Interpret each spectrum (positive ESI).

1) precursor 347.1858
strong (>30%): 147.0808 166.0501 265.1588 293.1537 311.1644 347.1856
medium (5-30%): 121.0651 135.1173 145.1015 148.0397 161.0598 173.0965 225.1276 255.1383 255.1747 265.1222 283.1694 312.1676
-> Ion formula C20H27O5+; adduct and structure open. Confidence 0.99. Observed at 2.9 min.
Assigned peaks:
347.1856 C20H27O5+ (precursor)
311.1644 C20H23O3+
293.1537 C20H21O2+
283.1694 C19H23O2+
265.1588 C19H21O+
265.1222 C18H17O2+
255.1747 C18H23O+
255.1383 C17H19O2+
225.1276 C16H17O+
173.0965 C12H13O+
161.0598 C10H9O2+
147.0808 C10H11O+
145.1015 C11H13+
135.1173 C10H15+
121.0651 C8H9O+

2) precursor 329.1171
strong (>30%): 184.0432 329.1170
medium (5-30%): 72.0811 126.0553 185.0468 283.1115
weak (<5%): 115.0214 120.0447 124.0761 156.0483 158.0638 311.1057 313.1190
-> Tentative composition C14H21N2O5S+. Confidence 0.62. Observed at 2.9 min.
Assigned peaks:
329.1170 C14H21N2O5S+ (precursor)
283.1115 C13H19N2O3S+
184.0432 C8H10NO2S+
126.0553 C6H8NO2+
72.0811 C4H10N+

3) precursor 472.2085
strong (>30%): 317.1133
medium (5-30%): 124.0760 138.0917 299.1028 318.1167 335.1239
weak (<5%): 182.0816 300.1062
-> Tentative composition C24H30N3O7+. Confidence 0.51. Observed at 2.9 min.
Assigned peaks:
335.1239 C16H19N2O6+
317.1133 C16H17N2O5+
299.1028 C16H15N2O4+
182.0816 C9H12NO3+
138.0917 C8H12NO+
124.0760 C7H10NO+

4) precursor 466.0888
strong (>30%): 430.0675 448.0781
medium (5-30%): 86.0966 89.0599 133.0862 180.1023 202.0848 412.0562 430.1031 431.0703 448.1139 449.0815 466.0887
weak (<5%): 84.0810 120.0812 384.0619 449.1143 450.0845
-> Losses from the precursor: H2O to 448.0781, 2 H2O to 430.0675, 3 H2O to 412.0562. Fragments with one fitting formula: 133.0862 C6H13O3+, 89.0599 C4H9O2+, 86.0966 C5H12N+. Observed at 2.9 min.

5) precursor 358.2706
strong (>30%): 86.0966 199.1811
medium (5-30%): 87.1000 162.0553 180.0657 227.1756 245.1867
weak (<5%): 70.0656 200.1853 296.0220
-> Ion C18H36N3O4+, likely [M+H]+ of C18H35N3O4; structure open. Confidence 0.97. Observed at 3.0 min.
Assigned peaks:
245.1867 C12H25N2O3+
227.1756 C12H23N2O2+
199.1811 C11H23N2O+
180.0657 C9H10NO3+
162.0553 C9H8NO2+
86.0966 C5H12N+
Ranked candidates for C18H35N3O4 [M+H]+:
Leu-leu-leu, CC(C)CC(N)C(=O)NC(CC(C)C)C(=O)NC(CC(C)C)C(=O)O (0.15)
Ile-Ile-Ile, CCC(C)C(N)C(=O)NC(C(=O)NC(C(=O)O)C(C)CC)C(C)CC (0.04)
other (0.81)

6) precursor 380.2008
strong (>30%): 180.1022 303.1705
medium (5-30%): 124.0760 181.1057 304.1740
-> Ranked ion formulas (unconfirmed): C19H30N3O3S+, score 0.64. Top candidate: [M+H]+ of C19H29N3O3S. If C19H30N3O3S+: fragment formulas: 303.1705 C17H23N2O3+, 180.1022 C10H14NO2+, 124.0760 C7H10NO+. Observed at 3.0 min.

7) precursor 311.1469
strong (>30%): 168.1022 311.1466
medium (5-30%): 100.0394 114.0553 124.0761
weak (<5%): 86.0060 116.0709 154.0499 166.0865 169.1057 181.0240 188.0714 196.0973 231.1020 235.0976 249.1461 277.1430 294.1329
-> Ion formula C14H24NaO6+; adduct and structure open. Another ion of the same compound would help confirm this. Observed at 3.0 min.

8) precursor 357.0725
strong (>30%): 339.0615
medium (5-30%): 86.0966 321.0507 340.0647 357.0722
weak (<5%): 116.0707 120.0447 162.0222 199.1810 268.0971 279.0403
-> Losses from the precursor: H2O to 339.0615, 2 H2O to 321.0507. Fragments with one fitting formula: 86.0966 C5H12N+. Ranked ion formulas (unconfirmed): C15H15F2N2O4S+, score 0.10. Observed at 3.0 min.

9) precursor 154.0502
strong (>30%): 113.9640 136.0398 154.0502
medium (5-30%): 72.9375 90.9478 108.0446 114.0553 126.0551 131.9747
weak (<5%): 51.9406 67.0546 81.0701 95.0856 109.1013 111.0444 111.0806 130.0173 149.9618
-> Ion C7H8NO3+, likely [M+H]+ of C7H7NO3; structure open. Observed at 3.0 min.

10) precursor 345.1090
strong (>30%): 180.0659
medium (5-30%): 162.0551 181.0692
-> Tentative composition C17H17N2O6+. This scan alone may not settle the call. Confidence 0.70. Observed at 3.0 min.
Assigned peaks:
180.0659 C9H10NO3+
162.0551 C9H8NO2+

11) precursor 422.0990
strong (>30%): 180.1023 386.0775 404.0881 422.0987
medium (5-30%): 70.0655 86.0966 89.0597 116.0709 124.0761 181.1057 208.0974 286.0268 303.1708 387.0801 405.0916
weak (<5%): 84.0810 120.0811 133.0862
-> Losses from the precursor: H2O to 404.0881, 2 H2O to 386.0775. Ranked ion formulas (unconfirmed): C21H16N3O7+, score 0.84. Top candidate: [M+H]+ of C21H15N3O7. If C21H16N3O7+: main product ions: 404.0881 C21H14N3O6+, 386.0775 C21H12N3O5+. Observed at 3.0 min.

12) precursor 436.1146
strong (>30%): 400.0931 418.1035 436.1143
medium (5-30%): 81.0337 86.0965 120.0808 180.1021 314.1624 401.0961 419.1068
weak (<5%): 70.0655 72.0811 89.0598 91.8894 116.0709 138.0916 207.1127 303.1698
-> Losses from the precursor: H2O to 418.1035, 2 H2O to 400.0931. Ranked ion formulas (unconfirmed): C22H18N3O7+, score 0.86. Top candidate: [M+H]+ of C22H17N3O7. If C22H18N3O7+: assigned ions: 418.1035 C22H16N3O6+, 400.0931 C22H14N3O5+, 120.0808 C8H10N+, 81.0337 C5H5O+. Observed at 3.0 min.

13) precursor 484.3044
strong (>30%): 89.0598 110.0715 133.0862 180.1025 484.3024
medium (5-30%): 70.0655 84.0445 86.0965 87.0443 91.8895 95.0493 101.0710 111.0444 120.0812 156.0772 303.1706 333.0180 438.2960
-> Tentative composition C24H42N3O7+. This scan alone may not settle the call. Confidence 0.63. Observed at 3.1 min.
Assigned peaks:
484.3024 C24H42N3O7+ (precursor)
438.2960 C23H40N3O5+
180.1025 C10H14NO2+
156.0772 C6H10N3O2+
120.0812 C8H10N+
111.0444 C6H7O2+
110.0715 C5H8N3+
101.0710 C4H9N2O+
95.0493 C6H7O+
87.0443 C4H7O2+
86.0965 C5H12N+
84.0445 C4H6NO+
70.0655 C4H8N+

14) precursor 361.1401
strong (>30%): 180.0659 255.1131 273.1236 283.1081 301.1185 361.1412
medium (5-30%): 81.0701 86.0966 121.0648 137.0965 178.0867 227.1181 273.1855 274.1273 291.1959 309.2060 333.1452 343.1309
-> Ion C18H21N2O6+, likely [M+H]+ of C18H20N2O6; structure open. Confidence 0.75. Observed at 3.1 min.
Assigned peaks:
361.1412 C18H21N2O6+ (precursor)
343.1309 C18H19N2O5+
333.1452 C17H21N2O5+
301.1185 C16H17N2O4+
283.1081 C16H15N2O3+
273.1236 C15H17N2O3+
255.1131 C15H15N2O2+
227.1181 C14H15N2O+
180.0659 C9H10NO3+
178.0867 C10H12NO2+
137.0965 C9H13O+
121.0648 C8H9O+
86.0966 C5H12N+
81.0701 C6H9+

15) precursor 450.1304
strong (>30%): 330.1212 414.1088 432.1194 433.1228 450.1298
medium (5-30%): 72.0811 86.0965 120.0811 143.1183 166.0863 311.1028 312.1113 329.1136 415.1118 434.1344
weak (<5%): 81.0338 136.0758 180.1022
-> Losses from the precursor: H2O to 432.1194, 2 H2O to 414.1088. Fragments with one fitting formula: 143.1183 C7H15N2O+, 120.0811 C8H10N+, 86.0965 C5H12N+, 72.0811 C4H10N+. Observed at 3.1 min.

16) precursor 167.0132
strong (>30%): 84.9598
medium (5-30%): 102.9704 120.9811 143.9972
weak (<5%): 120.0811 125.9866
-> Likely inorganic or metal-containing ion. Confidence 0.80. Observed at 3.1 min.

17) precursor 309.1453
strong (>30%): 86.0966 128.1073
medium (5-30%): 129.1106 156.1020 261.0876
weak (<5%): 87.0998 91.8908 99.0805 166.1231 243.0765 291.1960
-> Tentative composition C15H21N2O5+. This spectrum alone may not be enough to confirm it. Confidence 0.52. Observed at 3.2 min.
Assigned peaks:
261.0876 C13H13N2O4+
166.1231 C10H16NO+
156.1020 C8H14NO2+
128.1073 C7H14NO+
99.0805 C6H11O+
86.0966 C5H12N+

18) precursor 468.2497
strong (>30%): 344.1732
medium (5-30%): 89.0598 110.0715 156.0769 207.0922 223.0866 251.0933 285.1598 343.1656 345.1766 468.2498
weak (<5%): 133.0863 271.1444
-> Tentative composition C26H34N3O5+. This scan alone may not settle the call. Confidence 0.76. Observed at 3.2 min.
Assigned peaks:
468.2498 C26H34N3O5+ (precursor)
344.1732 C19H24N2O4+•
343.1656 C19H23N2O4+
285.1598 C17H21N2O2+
223.0866 C14H11N2O+
207.0922 C14H11N2+
156.0769 C6H10N3O2+
110.0715 C5H8N3+

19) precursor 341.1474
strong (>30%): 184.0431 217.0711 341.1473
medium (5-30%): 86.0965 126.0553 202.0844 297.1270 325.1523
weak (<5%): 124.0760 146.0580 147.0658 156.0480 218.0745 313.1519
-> Tentative composition C17H22N2NaO4+. This scan alone may not settle the call. Observed at 3.2 min.

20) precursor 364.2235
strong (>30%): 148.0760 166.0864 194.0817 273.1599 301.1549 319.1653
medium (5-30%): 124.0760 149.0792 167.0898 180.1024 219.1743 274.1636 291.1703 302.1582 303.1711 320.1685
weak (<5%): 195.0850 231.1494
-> Losses from the precursor: C2H7N to 319.1653, C3H9NO2 to 273.1599. Ranked ion formulas (unconfirmed): C19H30N3O4+, score 0.62. Top candidate: [M+H]+ of C19H29N3O4. If C19H30N3O4+: peaks explained: 319.1653 C17H23N2O4+, 303.1711 C17H23N2O3+, 301.1549 C17H21N2O3+, 291.1703 C16H23N2O3+, 273.1599 C16H21N2O2+, 231.1494 C14H19N2O+, 219.1743 C15H23O+, 194.0817 C10H12NO3+, 180.1024 C10H14NO2+, 166.0864 C9H12NO2+, 148.0760 C9H10NO+, 124.0760 C7H10NO+. Observed at 3.2 min.

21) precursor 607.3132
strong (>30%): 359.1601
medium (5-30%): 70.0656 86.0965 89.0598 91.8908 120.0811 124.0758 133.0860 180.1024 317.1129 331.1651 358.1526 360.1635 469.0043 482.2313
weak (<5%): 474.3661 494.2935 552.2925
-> Ion C33H43N4O7+, likely [M+H]+ of C33H42N4O7; structure open. Confidence 0.70. Observed at 3.2 min.
Assigned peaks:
359.1601 C19H23N2O5+
358.1526 C19H22N2O5+•
331.1651 C18H23N2O4+
317.1129 C16H17N2O5+
180.1024 C10H14NO2+
124.0758 C7H10NO+
120.0811 C8H10N+
86.0965 C5H12N+
70.0656 C4H8N+

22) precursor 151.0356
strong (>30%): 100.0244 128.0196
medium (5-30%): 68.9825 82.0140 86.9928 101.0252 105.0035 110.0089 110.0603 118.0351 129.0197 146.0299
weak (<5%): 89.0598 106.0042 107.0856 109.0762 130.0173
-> Probably not a sample metabolite as such: magnesium adduct ion, MgC5H7N2O2+. Confidence 0.79. Observed at 3.2 min.

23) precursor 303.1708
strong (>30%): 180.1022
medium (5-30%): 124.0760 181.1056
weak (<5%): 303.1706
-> Tentative composition C17H23N2O3+. Confidence 0.53. Observed at 3.3 min.
Assigned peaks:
303.1706 C17H23N2O3+ (precursor)
180.1022 C10H14NO2+
124.0760 C7H10NO+

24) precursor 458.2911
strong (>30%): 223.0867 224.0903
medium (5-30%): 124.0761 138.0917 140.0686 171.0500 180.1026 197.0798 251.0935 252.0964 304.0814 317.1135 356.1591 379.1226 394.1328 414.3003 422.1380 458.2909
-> Tentative composition C27H40NO5+. This scan alone may not settle the call. Observed at 3.3 min.

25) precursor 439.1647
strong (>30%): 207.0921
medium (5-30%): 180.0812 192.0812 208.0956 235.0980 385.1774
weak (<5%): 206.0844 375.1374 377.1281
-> Tentatively CC(O)CCc1nc(Cl)c(CO)n1Cc1ccc(-c2ccccc2-c2nn[nH]n2)cc1 or a related isomer (C22H23ClN6O2, [M+H]+). Confidence 0.52. Observed at 3.3 min.
Assigned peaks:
385.1774 C22H21N6O+
235.0980 C14H11N4+
207.0921 C14H11N2+
192.0812 C14H10N+
180.0812 C13H10N+
Ranked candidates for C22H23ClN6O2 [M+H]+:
CC(O)CCc1nc(Cl)c(CO)n1Cc1ccc(-c2ccccc2-c2nn[nH]n2)cc1 (0.41)
CCCC(O)c1nc(Cl)c(CO)n1Cc1ccc(-c2ccccc2-c2nn[nH]n2)cc1 (0.06)
other (0.53)

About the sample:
Species: Homo sapiens
Instrument: Q Exactive
Preparation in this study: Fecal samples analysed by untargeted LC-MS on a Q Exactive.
Material: feces
Clinical group: inflammatory bowel disease
Title: IBD Stool Samples Metabolomics
Tags: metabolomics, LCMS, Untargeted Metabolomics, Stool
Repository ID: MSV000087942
